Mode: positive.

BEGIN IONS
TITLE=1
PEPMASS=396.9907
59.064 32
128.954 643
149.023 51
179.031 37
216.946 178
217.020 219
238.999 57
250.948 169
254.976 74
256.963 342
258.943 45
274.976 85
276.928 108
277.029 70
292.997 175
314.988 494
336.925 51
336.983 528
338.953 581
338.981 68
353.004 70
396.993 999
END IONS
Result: Reads as inorganic or metal-containing ion. Estimated probability 0.80. Retention 13.8 min.

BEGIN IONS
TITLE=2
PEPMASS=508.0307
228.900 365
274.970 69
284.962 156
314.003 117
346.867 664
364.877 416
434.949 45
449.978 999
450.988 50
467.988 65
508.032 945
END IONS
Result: Reads as inorganic or metal-containing ion. Estimated probability 0.80. Retention 12.0 min.

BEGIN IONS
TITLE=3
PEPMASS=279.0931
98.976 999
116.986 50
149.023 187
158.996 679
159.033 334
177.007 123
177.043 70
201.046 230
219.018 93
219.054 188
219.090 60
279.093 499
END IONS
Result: Reads as metal adduct ion. Estimated probability 0.56. Retention 19.1 min.

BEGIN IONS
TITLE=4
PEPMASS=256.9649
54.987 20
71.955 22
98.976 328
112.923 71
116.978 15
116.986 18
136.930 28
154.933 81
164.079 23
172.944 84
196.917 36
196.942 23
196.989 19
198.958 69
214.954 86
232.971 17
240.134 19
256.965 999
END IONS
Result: Reads as inorganic or metal-containing ion. Estimated probability 0.80. Retention 18.5 min.

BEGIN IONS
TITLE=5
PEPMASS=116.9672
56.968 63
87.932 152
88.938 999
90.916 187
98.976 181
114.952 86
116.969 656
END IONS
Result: Reads as inorganic or metal-containing ion. Estimated probability 0.80. Retention 11.4 min.

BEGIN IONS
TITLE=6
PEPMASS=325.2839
59.063 31
100.112 38 C6H14N+
116.951 30
116.972 35
163.147 46 C12H19+
177.006 53
180.175 168 C12H22N+
202.980 24
204.961 29
208.168 368 C13H22NO+
220.969 61
221.015 27
222.887 23
223.047 31
226.179 114 C13H24NO2+
237.064 26
262.984 23
265.095 31
284.962 32
298.004 21
308.258 177 C19H34NO2+
325.284 999 C19H37N2O2+ (precursor)
END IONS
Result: Ion formula C19H37N2O2+; adduct and structure open. This scan alone may not settle the call. Estimated probability 0.91. Retention 18.4 min.

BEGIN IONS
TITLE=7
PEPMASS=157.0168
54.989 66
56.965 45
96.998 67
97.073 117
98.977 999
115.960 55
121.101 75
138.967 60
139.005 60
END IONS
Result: Reads as inorganic or metal-containing ion. Estimated probability 0.80. Retention 18.4 min.

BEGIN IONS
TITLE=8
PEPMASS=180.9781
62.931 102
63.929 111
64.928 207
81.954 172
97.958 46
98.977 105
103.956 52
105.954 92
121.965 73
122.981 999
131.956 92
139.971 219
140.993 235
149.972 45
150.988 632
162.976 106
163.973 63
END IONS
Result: Reads as inorganic or metal-containing ion. Estimated probability 0.80. Retention 11.6 min.

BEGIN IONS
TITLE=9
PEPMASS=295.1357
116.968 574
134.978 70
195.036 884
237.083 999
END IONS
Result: Tentative composition C19H19O3+. This ion alone may not settle the call. Some main peaks are unassigned, so the spectrum may be mixed. Retention 11.6 min.

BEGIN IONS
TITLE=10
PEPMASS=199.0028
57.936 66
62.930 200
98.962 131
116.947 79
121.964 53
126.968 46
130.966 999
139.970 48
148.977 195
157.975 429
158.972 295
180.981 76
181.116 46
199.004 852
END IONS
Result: Reads as inorganic or metal-containing ion. Estimated probability 0.80. Retention 11.7 min.

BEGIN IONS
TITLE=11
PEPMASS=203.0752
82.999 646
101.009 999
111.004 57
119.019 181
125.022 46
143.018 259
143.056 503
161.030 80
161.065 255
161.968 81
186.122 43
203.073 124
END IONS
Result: Losses from the precursor: C2H2O to 161.065, C2H4O2 to 143.056. No formula scored well. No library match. Retention 18.3 min.

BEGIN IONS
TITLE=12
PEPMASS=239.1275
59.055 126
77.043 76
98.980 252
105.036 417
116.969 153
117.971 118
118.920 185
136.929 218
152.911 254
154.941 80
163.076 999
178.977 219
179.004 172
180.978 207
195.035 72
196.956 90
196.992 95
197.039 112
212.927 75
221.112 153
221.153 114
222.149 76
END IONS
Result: Tentative composition C13H19O4+. Some main peaks are unassigned, so the spectrum may be mixed. Retention 19.0 min.

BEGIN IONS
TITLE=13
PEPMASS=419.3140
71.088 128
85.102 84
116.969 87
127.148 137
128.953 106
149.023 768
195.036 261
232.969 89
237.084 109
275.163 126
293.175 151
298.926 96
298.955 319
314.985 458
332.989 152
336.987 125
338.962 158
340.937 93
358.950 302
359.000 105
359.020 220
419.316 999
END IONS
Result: Tentative composition C26H43O4+. Retention 14.5 min.

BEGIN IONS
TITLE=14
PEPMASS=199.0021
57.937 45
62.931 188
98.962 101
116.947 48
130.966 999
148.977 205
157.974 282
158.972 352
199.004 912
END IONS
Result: Reads as inorganic or metal-containing ion. Estimated probability 0.80. Retention 17.8 min.

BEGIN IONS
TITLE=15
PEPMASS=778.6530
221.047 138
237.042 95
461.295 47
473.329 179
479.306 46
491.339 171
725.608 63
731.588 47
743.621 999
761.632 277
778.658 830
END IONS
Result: Losses from the precursor: NH3 to 761.632, H2O + NH3 to 743.621. No formula scored well. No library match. Retention 16.9 min.

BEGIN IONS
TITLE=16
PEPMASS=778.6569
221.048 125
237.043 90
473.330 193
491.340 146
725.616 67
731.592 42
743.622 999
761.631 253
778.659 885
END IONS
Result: Losses from the precursor: NH3 to 761.631, H2O + NH3 to 743.622. No formula scored well. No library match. Retention 15.6 min.

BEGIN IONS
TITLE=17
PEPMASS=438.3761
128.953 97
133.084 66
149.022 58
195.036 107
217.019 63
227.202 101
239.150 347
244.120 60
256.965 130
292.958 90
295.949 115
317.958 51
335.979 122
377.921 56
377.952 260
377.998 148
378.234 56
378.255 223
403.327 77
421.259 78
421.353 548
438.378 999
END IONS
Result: Losses from the precursor: NH3 to 421.353. No formula scored well. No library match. Retention 14.1 min.

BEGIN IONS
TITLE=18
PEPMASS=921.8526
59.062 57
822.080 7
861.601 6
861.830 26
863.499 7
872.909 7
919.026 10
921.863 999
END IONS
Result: Losses from the precursor: C2H4O2 to 861.830. Fragments with one fitting formula: 59.062 C2H7N2+. No formula scored well. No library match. Retention 11.5 min.

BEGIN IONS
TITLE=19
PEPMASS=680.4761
439.204 43 C26H32O4P+
495.266 185 C30H40O4P+
551.328 242 C34H48O4P+
607.391 323 C38H56O4P+
663.454 999 C42H64O4P+
680.481 160 C42H67NO4P+ (precursor)
END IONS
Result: [M+NH4]+ of C42H63O4P; probably Tris(2,4-di-tert-butylphenyl)phosphate, CC(C)(C)c1ccc(OP(=O)(Oc2ccc(C(C)(C)C)cc2C(C)(C)C)Oc2ccc(C(C)(C)C)cc2C(C)(C)C)c(C(C)(C)C)c1 or a near isomer. Likely class: Organic phosphoric acids and derivatives. Estimated probability 0.78. Retention 16.4 min.
Structure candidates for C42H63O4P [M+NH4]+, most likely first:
Tris(2,4-di-tert-butylphenyl)phosphate, CC(C)(C)c1ccc(OP(=O)(Oc2ccc(C(C)(C)C)cc2C(C)(C)C)Oc2ccc(C(C)(C)C)cc2C(C)(C)C)c(C(C)(C)C)c1 0.36
tris(3,5-ditert-butylphenyl) phosphate, CC(C)(C)c1cc(OP(=O)(Oc2cc(C(C)(C)C)cc(C(C)(C)C)c2)Oc2cc(C(C)(C)C)cc(C(C)(C)C)c2)cc(C(C)(C)C)c1 0.04
none of these 0.60

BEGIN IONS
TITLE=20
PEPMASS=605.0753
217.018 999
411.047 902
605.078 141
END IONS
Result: Formula candidates: C26H21O17+, score 0.71. The first would be C26H20O17 as [M+H]+. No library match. Retention 14.0 min.

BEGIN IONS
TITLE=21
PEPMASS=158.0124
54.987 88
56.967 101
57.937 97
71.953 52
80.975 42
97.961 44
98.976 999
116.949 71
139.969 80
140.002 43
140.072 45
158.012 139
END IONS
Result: Reads as inorganic or metal-containing ion. Estimated probability 0.80. Retention 13.9 min.

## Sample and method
Sample: material: lipid standards; method: positive ion mode; run type: standard
Data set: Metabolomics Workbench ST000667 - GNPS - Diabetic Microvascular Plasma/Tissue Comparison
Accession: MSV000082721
